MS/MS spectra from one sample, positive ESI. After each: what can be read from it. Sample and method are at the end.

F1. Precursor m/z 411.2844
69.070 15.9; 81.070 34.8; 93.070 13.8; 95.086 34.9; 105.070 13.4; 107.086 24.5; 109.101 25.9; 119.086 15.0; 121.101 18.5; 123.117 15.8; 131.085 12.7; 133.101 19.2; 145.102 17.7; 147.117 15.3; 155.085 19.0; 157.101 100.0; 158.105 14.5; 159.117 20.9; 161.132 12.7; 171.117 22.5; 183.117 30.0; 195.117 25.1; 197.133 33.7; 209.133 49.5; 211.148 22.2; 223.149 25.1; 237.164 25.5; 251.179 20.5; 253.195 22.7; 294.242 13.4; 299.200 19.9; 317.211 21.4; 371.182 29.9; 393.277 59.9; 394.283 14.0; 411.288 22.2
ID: Ranked ion formulas (unconfirmed): C22H39N2O5+ 0.86. Top candidate: [M+H]+ of C22H38N2O5. Under C22H39N2O5+: assigned ions: 393.277 C22H37N2O4+, 209.133 C16H17+, 157.101 C12H13+. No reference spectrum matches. tR 4.1 min.

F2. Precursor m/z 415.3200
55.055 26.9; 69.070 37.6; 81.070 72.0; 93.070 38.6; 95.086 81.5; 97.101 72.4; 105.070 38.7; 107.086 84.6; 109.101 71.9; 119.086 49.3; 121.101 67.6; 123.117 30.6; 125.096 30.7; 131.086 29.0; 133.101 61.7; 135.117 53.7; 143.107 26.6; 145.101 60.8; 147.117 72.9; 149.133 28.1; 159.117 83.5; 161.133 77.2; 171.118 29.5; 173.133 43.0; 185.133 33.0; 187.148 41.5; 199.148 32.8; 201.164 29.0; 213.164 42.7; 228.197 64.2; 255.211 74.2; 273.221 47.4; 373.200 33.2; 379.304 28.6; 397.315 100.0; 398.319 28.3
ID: Low-mass fragments fit 161.133 C12H17+, 159.117 C12H15+, 147.117 C11H15+, 107.086 C8H11+, 95.086 C7H11+. No confident formula. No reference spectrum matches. tR 4.0 min.

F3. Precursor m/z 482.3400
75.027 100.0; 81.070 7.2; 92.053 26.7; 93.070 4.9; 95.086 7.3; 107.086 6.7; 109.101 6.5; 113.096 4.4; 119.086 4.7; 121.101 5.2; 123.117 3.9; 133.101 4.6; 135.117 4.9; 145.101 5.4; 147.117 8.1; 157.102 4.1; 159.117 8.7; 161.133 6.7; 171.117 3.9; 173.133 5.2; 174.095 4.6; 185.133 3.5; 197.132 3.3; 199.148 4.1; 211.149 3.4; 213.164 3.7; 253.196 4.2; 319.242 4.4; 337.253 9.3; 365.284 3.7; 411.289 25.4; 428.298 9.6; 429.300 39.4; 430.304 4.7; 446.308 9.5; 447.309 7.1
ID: Low-mass fragments fit 161.133 C12H17+, 159.117 C12H15+, 147.117 C11H15+, 95.086 C7H11+, 81.070 C6H9+. No confident formula. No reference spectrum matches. tR 4.0 min.

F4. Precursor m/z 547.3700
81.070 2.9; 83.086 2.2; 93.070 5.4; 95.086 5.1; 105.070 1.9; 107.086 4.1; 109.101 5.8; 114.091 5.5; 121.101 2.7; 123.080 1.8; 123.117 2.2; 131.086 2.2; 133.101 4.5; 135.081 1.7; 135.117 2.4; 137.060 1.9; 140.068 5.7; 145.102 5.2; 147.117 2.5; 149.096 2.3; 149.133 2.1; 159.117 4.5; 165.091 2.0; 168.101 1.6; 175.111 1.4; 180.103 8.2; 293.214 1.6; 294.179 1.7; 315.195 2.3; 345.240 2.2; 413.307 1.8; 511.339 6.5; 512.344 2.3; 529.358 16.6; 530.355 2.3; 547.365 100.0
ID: Losses from the precursor: H2O to 529.358. Low-mass fragments fit 145.102 C11H13+, 133.101 C10H13+, 109.101 C8H13+, 95.086 C7H11+, 93.070 C7H9+. No confident formula. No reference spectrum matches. tR 4.0 min.

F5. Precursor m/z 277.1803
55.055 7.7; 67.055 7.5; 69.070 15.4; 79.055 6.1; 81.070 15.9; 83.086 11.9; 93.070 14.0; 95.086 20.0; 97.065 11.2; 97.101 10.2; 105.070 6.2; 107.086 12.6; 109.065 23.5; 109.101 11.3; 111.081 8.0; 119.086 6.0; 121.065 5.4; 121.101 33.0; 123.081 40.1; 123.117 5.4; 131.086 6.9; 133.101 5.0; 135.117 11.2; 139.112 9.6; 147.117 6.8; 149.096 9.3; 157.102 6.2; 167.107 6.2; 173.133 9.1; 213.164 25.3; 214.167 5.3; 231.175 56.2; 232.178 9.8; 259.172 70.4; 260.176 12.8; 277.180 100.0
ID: Losses from the precursor: CH2O2 to 231.175, CH2O2 + H2O to 213.164. Fragment formulas: 231.175 C16H23O+, 213.164 C16H21+, 123.081 C8H11O+, 121.101 C9H13+. Composition C17H25O3+; not identified further. tR 4.1 min.
Ranked candidates for C17H24O3 [M+H]+: 13-Keto-8(14)-Podocarpen-18-oic acid, CC1(C(=O)O)CCCC2(C)C3CCC(=O)C=C3CCC12: 10%; other: 90%

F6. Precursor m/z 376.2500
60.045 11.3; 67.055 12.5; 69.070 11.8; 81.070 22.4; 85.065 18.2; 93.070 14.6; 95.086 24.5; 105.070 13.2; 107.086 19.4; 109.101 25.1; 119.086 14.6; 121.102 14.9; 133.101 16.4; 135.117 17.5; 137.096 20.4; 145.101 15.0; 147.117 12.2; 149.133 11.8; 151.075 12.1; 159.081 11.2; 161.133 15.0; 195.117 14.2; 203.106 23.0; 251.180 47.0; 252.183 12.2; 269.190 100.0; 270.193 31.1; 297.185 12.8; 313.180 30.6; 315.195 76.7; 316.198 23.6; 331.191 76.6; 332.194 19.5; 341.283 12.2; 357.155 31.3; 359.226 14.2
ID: Ranked ion formulas (unconfirmed): C22H34NO4+ 0.54. Under C22H34NO4+: fragments: 331.191 C20H27O4+, 315.195 C20H27O3+, 269.190 C19H25O+. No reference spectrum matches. tR 4.0 min.

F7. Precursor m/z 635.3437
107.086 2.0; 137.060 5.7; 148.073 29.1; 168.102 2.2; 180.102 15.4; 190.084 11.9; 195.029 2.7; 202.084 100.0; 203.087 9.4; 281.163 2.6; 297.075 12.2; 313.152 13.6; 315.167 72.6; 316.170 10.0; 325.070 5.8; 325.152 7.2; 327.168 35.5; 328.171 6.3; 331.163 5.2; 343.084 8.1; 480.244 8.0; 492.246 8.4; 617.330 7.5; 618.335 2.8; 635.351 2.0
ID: Ion formula probably C33H48N4NaO7+. tR 4.1 min.

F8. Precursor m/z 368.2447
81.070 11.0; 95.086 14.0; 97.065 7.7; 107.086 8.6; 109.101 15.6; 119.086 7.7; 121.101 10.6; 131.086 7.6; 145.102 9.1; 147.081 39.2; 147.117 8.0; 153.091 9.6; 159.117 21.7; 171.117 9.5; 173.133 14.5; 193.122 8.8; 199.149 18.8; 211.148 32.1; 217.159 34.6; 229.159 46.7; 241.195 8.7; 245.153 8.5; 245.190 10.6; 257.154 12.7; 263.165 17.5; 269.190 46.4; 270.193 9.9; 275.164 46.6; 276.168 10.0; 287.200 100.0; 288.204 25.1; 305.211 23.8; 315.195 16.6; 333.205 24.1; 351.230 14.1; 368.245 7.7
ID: Fragments: 287.200 C19H27O2+, 275.164 C17H23O3+, 269.190 C19H25O+, 147.081 C10H11O+. C20H34NO5+; most likely C20H30O5 as [M+NH4]+. No structure assigned. tR 4.1 min.

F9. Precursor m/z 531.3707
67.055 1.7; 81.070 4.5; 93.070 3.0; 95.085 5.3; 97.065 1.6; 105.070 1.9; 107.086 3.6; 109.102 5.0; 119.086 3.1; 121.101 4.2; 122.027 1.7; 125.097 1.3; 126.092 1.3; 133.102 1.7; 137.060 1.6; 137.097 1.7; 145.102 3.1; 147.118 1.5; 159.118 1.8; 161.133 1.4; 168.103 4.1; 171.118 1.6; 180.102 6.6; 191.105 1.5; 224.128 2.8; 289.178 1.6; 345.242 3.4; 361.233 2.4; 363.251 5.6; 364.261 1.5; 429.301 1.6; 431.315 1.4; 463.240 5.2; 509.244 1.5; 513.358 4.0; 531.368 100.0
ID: Ion formula probably C32H51O6+. A better scan would help confirm this. tR 4.1 min.

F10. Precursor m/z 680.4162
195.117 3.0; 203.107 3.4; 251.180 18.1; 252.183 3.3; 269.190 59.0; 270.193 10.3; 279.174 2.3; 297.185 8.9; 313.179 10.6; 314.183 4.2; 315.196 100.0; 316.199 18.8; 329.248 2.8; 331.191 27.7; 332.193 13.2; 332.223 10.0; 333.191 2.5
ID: Fragment formulas: 331.191 C20H27O4+, 315.196 C20H27O3+, 269.190 C19H25O+. Ion formula probably C40H58NO8+. tR 4.0 min.

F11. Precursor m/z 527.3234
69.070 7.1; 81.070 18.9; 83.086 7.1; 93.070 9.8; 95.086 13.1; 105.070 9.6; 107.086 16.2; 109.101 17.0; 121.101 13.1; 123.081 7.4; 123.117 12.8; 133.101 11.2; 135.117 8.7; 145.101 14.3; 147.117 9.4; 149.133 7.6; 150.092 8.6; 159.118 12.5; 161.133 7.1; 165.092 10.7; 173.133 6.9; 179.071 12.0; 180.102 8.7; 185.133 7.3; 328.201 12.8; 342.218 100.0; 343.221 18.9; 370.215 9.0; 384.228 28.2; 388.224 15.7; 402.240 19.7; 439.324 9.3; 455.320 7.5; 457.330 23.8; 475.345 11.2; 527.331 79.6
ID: Low-mass fragments fit 145.101 C11H13+, 109.101 C8H13+, 107.086 C8H11+, 95.086 C7H11+, 81.070 C6H9+. No confident formula. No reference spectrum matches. tR 4.1 min.

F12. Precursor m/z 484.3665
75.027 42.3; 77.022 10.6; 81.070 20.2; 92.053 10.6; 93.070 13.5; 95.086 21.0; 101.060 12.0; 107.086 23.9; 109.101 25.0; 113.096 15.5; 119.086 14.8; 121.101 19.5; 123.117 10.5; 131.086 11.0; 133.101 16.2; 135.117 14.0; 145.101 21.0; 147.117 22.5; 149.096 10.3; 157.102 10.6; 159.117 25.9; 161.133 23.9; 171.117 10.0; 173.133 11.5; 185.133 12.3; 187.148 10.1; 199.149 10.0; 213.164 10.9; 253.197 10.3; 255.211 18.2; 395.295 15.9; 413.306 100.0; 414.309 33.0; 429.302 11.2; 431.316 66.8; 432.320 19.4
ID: C27H50NO6+; most likely C27H46O6 as [M+NH4]+. No structure assigned. A better scan would help confirm this. tR 4.1 min.
Ranked candidates for C27H46O6 [M+NH4]+: CC(CCC(O)C(C)C(=O)O)C1CCC2C3C(O)CC4CC(O)CCC4(C)C3CC(O)C12C: 10%; CC(CCCC(C)(O)C(=O)O)C1CCC2C3C(O)CC4CC(O)CCC4(C)C3CC(O)C12C: 9%; other: 81%

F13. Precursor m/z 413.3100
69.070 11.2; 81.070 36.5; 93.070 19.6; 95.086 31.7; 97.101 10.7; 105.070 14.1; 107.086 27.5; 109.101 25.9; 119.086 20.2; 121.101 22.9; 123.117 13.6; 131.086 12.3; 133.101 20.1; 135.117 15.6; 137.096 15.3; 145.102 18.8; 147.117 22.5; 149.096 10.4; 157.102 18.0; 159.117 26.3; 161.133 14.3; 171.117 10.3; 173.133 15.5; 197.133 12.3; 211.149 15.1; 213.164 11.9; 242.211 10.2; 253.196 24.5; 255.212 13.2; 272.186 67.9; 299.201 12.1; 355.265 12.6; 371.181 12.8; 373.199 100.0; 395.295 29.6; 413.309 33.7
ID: Low-mass fragments fit 159.117 C12H15+, 109.101 C8H13+, 107.086 C8H11+, 95.086 C7H11+, 81.070 C6H9+. No confident formula. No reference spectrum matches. tR 4.1 min.

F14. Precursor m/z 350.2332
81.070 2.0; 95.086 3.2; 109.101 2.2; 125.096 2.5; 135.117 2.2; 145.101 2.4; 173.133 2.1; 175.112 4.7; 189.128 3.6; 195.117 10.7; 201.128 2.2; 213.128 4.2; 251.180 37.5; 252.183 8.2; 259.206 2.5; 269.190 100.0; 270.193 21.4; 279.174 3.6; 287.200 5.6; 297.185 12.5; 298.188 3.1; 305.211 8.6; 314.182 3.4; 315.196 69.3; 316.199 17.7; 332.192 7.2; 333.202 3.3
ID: Losses from the precursor: H2O + NH3 to 315.196. Assigned ions: 315.196 C20H27O3+, 297.185 C20H25O2+, 269.190 C19H25O+, 251.180 C19H23+. [M+NH4]+ of C20H28O4; a weak lead is CC(C)(O)c1ccc2c(c1)C(O)CC1C(C)(C(=O)O)CCCC21C or something close to it. tR 4.0 min.
Ranked candidates for C20H28O4 [M+NH4]+: CC(C)(O)c1ccc2c(c1)C(O)CC1C(C)(C(=O)O)CCCC21C: 28%; CC(CO)c1ccc2c(c1)C(O)CC1C(C)(C(=O)O)CCCC21C: 12%; 1beta,7beta-Dihydroxydehydroabietic acid, CC(C)c1ccc2c(c1)C(O)CC1C(C)(C(=O)O)CCC(O)C21C: 5%; CC(C)(O)c1ccc2c(c1)CCC1C(C)(C(=O)O)CCC(O)C21C: 3%; CC(O)(CO)c1ccc2c(c1)CCC1C(C)(C(=O)O)CCCC21C: 3%; other: 49%

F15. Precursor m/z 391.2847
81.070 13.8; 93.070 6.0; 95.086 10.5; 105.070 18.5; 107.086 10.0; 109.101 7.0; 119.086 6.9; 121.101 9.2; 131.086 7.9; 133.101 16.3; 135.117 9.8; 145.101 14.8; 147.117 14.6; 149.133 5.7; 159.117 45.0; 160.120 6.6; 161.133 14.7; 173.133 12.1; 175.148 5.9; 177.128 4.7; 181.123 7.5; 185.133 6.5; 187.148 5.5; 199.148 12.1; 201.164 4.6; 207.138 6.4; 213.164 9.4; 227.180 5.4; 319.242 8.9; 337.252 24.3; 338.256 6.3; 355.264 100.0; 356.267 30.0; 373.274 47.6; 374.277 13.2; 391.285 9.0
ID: Losses from the precursor: H2O to 373.274, 2 H2O to 355.264, 3 H2O to 337.252. Peaks explained: 373.274 C24H37O3+, 355.264 C24H35O2+, 337.252 C24H33O+, 159.117 C12H15+, 133.101 C10H13+, 105.070 C8H9+. Likely cholic acid, CC(CCC(=O)O)C1CCC2C3C(O)CC4CC(O)CCC4(C)C3CC(O)C12C or a close isomer (C24H40O5, [M+H-H2O]+). Class: Steroids and steroid derivatives. tR 4.0 min.
Ranked candidates: cholic acid, CC(CCC(=O)O)C1CCC2C3C(O)CC4CC(O)CCC4(C)C3CC(O)C12C as [M+H-H2O]+: 35%; CC(CCC(=O)O)C1CCC2C3CCC4CC(O)CCC4(C)C34OC4CC12C as [M+H]+: 4%; 3beta-Hydroxy-11-oxo-5beta-cholan-24-oic Acid, CC(CCC(=O)O)C1CCC2C3CCC4CC(O)CCC4(C)C3C(=O)CC12C as [M+H]+: 4%; CC(CCC(=O)O)C1CCC2C3C(O)CC4CC(O)CCC4(C)C3C(O)CC12C as [M+H-H2O]+: 4%; 3alpha,12alpha,15alpha-Trihydroxy-5beta-cholan-24-oic Acid, CC(CCC(=O)O)C1CC(O)C2C3CCC4CC(O)CCC4(C)C3CC(O)C12C as [M+H-H2O]+: 4%; other: 49%

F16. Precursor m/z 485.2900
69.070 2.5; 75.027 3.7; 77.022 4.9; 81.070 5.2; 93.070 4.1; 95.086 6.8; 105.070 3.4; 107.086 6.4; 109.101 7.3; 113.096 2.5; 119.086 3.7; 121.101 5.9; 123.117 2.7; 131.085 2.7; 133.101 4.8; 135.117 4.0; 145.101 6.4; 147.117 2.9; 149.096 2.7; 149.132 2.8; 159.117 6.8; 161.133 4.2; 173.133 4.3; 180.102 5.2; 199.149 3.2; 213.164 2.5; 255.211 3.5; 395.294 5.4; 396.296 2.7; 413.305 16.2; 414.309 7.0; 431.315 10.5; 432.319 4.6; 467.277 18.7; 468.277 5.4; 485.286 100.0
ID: C27H42NaO6+; most likely C27H42O6 as [M+Na]+. No structure assigned. A better scan would help confirm this. tR 4.1 min.

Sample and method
Organism or sample type: Rattus norvegicus
MS platform: Q Exactive
Study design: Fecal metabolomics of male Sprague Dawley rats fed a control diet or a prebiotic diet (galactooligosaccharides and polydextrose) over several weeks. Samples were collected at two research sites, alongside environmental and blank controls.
This injection: material: feces
Study: ONR RatStudy
Tags: Sleep Deprivation
